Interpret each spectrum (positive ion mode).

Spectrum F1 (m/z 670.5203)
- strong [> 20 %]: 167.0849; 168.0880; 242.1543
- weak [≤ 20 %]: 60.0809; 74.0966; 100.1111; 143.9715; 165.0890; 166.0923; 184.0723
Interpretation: Low-mass fragments fit 74.0966 C4H12N+, 60.0809 C3H10N+.

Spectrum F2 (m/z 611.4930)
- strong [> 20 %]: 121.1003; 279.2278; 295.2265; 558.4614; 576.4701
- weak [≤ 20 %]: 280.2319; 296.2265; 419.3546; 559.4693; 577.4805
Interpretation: Unknown.

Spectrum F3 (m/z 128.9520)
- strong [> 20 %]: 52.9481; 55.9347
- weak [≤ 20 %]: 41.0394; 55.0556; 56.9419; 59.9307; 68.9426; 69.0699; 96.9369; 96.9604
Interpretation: Reads as inorganic or metal-containing ion. Estimated probability 0.80.

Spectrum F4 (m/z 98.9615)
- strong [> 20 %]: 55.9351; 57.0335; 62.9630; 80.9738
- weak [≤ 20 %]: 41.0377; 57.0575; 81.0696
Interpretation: Reads as inorganic or metal-containing ion. Estimated probability 0.80.

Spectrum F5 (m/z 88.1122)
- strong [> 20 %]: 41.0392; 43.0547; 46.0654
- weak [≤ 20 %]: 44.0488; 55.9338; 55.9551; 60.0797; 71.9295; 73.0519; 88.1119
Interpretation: C5H14N+; most likely C5H13N as [M+H]+. No structure assigned. Likely class: Organonitrogen compounds. Estimated probability 0.89.
Peaks:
  41.0392 = C3H5+ (C2H9N lost)
  43.0547 = C3H7+ (C2H7N lost)
  46.0654 = C2H8N+ (C3H6 lost)
  88.1119 = C5H14N+ (precursor)
Candidates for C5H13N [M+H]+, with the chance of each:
  16% N-ethylpropan-1-amine, CCCNCC
  8% N,N-dimethylpropan-1-amine, CCCN(C)C
  4% N-ethylpropan-2-amine, CCNC(C)C
  3% methanidyl-methyl-propan-2-ylazanium, [CH2-][NH+](C)C(C)C
  69% other

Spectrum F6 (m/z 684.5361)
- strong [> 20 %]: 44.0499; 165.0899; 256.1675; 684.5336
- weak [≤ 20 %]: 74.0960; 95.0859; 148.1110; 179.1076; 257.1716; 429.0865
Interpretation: Low-mass fragments fit 74.0960 C4H12N+, 44.0499 C2H6N+.

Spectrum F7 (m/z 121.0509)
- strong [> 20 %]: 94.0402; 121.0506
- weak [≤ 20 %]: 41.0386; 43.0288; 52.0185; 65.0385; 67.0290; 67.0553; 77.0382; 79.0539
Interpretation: Likely Purine, c1ncc2nc[nH]c2n1 (C5H4N4, [M+H]+). Estimated probability 0.83.
Peaks:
  52.0185 = C3H2N+ (C2H3N3 lost)
  67.0290 = C3H3N2+ (C2H2N2 lost)
  94.0402 = C4H4N3+ (HCN lost)
  121.0506 = C5H5N4+ (precursor)
Candidates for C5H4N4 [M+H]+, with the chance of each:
  83% Purine, c1ncc2nc[nH]c2n1
  17% other

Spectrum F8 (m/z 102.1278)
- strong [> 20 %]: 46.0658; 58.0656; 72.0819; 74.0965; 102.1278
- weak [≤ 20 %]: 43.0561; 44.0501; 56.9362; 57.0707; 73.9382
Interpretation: Likely Triethylamine, CCN(CC)CC (C6H15N, [M+H]+). Estimated probability 0.80.
Peaks:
  44.0501 = C2H6N+ (C4H10 lost)
  46.0658 = C2H8N+ (C4H8 lost)
  58.0656 = C3H8N+ (C3H8 lost)
  74.0965 = C4H12N+ (C2H4 lost)
  102.1278 = C6H16N+ (precursor)
Candidates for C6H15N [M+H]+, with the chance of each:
  80% Triethylamine, CCN(CC)CC
  20% other

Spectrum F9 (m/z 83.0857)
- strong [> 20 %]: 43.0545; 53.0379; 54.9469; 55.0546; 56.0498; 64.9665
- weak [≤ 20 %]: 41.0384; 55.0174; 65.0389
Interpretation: Ion formula probably C6H11+. Estimated probability 0.75.
Peaks:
  41.0384 = C3H5+ (C3H6 lost)
  43.0545 = C3H7+ (C3H4 lost)
  53.0379 = C4H5+ (C2H6 lost)
  55.0546 = C4H7+ (C2H4 lost)

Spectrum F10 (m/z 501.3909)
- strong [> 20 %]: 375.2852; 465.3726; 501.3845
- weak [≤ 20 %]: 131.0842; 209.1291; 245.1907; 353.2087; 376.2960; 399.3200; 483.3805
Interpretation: Losses from the precursor: H2O to 483.3805.

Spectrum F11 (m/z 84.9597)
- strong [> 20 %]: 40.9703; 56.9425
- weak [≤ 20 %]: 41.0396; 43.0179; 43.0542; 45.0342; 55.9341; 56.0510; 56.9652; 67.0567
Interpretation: Reads as inorganic or metal-containing ion. Estimated probability 0.80.

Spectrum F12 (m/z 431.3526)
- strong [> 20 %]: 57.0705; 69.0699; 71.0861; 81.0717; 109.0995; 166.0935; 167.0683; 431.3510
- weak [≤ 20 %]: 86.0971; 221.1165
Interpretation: Low-mass fragments fit 69.0699 C5H9+.

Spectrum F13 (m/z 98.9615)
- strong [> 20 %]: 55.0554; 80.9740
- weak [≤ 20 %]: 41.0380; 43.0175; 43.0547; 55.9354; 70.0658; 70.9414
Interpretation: Reads as inorganic or metal-containing ion. Estimated probability 0.80.

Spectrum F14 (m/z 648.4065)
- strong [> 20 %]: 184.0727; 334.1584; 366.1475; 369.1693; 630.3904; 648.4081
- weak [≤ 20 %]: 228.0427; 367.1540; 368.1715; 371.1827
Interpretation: No annotation.

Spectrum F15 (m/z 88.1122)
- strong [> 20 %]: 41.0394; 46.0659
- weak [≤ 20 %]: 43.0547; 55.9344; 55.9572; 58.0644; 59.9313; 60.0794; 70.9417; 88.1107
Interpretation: Ion formula probably C5H14N+. The call may need more than this one scan. Estimated probability 0.75.
Peaks:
  41.0394 = C3H5+ (C2H9N lost)
  43.0547 = C3H7+ (C2H7N lost)
  46.0659 = C2H8N+ (C3H6 lost)
  58.0644 = C3H8N+ (C2H6 lost)
Candidates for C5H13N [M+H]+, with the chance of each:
  10% N-ethylpropan-1-amine, CCCNCC
  5% N,N-dimethylpropan-1-amine, CCCN(C)C
  3% N-ethylpropan-2-amine, CCNC(C)C
  82% other

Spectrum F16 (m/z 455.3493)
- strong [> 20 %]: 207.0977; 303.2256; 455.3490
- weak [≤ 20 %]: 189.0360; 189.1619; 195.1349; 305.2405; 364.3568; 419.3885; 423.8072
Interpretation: Not annotated.

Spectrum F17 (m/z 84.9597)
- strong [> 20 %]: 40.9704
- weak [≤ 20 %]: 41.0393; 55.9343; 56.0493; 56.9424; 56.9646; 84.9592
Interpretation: Reads as inorganic or metal-containing ion. Estimated probability 0.80.

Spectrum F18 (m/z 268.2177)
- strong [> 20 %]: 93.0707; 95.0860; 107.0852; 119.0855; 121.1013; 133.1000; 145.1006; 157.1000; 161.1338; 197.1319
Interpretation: Unknown.

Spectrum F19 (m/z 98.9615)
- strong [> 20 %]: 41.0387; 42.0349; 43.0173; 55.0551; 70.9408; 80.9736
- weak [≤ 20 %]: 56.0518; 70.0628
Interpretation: Reads as inorganic or metal-containing ion. Estimated probability 0.80.

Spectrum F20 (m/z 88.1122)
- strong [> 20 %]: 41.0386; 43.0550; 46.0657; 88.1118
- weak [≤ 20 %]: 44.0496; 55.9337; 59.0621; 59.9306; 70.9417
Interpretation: C5H14N+; most likely C5H13N as [M+H]+. No structure assigned. Likely class: Organonitrogen compounds. Estimated probability 0.89.
Peaks:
  41.0386 = C3H5+ (C2H9N lost)
  43.0550 = C3H7+ (C2H7N lost)
  44.0496 = C2H6N+ (C3H8 lost)
  46.0657 = C2H8N+ (C3H6 lost)
  88.1118 = C5H14N+ (precursor)
Candidates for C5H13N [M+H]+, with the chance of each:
  16% N-ethylpropan-1-amine, CCCNCC
  8% N,N-dimethylpropan-1-amine, CCCN(C)C
  4% N-ethylpropan-2-amine, CCNC(C)C
  3% methanidyl-methyl-propan-2-ylazanium, [CH2-][NH+](C)C(C)C
  69% other

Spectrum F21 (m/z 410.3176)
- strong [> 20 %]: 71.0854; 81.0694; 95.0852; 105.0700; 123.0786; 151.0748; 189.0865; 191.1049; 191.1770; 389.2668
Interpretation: Low-mass fragments fit 105.0700 C8H9+, 95.0852 C7H11+, 81.0694 C6H9+, 71.0854 C5H11+.

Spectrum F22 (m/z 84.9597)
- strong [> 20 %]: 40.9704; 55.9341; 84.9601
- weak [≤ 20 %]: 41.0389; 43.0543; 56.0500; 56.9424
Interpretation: Reads as inorganic or metal-containing ion. Estimated probability 0.80.

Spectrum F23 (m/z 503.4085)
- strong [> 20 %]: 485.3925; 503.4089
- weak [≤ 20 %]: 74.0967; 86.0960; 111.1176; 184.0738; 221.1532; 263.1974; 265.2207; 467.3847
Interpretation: Low-mass fragments fit 86.0960 C5H12N+, 74.0967 C4H12N+.

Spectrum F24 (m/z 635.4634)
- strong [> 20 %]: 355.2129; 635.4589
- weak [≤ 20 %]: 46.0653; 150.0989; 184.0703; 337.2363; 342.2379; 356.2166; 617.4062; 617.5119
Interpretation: Low-mass fragments fit 46.0653 C2H8N+.

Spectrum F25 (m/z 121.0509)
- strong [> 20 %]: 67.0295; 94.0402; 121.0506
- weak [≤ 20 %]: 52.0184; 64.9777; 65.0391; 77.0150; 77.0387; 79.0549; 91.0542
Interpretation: [M+H]+ of C5H4N4; best candidate, uncertain: Purine, c1ncc2nc[nH]c2n1. The call may need more than this one scan. Estimated probability 0.59.
Peaks:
  52.0184 = C3H2N+ (C2H3N3 lost)
  67.0295 = C3H3N2+ (C2H2N2 lost)
  94.0402 = C4H4N3+ (HCN lost)
  121.0506 = C5H5N4+ (precursor)
Candidates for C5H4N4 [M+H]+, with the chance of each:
  59% Purine, c1ncc2nc[nH]c2n1
  41% other

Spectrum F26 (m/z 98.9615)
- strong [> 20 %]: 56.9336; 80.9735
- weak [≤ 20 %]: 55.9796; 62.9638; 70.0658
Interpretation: Reads as inorganic or metal-containing ion. Estimated probability 0.80.

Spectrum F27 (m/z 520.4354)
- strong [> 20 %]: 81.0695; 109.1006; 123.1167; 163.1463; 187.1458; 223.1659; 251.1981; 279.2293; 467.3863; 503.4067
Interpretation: Ion formula probably C32H58NO4+.

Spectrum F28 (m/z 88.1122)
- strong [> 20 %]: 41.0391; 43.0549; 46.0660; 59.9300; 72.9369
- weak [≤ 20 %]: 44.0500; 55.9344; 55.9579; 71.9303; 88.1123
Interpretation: Ion formula probably C5H14N+. The call may need more than this one scan. Estimated probability 0.75.
Peaks:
  41.0391 = C3H5+ (C2H9N lost)
  43.0549 = C3H7+ (C2H7N lost)
  44.0500 = C2H6N+ (C3H8 lost)
  46.0660 = C2H8N+ (C3H6 lost)
  88.1123 = C5H14N+ (precursor)
Candidates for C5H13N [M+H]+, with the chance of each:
  10% N-ethylpropan-1-amine, CCCNCC
  5% N,N-dimethylpropan-1-amine, CCCN(C)C
  3% N-ethylpropan-2-amine, CCNC(C)C
  82% other

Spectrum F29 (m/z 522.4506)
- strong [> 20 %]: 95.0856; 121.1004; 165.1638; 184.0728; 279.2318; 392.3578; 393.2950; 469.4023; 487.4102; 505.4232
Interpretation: Losses from the precursor: NH3 to 505.4232. Low-mass fragments fit 165.1638 C12H21+, 95.0856 C7H11+.

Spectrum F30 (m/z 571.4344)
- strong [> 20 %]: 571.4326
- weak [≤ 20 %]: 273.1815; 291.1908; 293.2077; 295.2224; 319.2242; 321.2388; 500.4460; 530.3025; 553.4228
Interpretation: Losses from the precursor: H2O to 553.4228.

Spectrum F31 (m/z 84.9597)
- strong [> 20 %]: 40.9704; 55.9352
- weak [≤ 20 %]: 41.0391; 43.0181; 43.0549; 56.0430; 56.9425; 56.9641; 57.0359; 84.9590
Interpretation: Reads as inorganic or metal-containing ion. Estimated probability 0.80.

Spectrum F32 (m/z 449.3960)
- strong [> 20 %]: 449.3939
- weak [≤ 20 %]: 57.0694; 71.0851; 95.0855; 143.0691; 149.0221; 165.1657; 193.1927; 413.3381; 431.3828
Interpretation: Low-mass fragments fit 95.0855 C7H11+, 71.0851 C5H11+, 57.0694 C4H9+.

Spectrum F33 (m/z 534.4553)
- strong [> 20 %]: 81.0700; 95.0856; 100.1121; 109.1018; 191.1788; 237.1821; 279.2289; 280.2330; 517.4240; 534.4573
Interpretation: Ion formula probably C30H64NO4S+. Estimated probability 0.60.
Peaks:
  81.0700 = C6H9+
  95.0856 = C7H11+
  100.1121 = C6H14N+
  109.1018 = C8H13+
  191.1788 = C14H23+
  534.4573 = C30H64NO4S+ (precursor)

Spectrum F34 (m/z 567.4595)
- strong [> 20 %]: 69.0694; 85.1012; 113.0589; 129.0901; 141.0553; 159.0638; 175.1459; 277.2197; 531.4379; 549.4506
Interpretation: Ion formula probably C32H64NaO6+.

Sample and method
Organism or sample type: Homo sapiens
Instrument: 6545 Q-TOF LC/MS
Study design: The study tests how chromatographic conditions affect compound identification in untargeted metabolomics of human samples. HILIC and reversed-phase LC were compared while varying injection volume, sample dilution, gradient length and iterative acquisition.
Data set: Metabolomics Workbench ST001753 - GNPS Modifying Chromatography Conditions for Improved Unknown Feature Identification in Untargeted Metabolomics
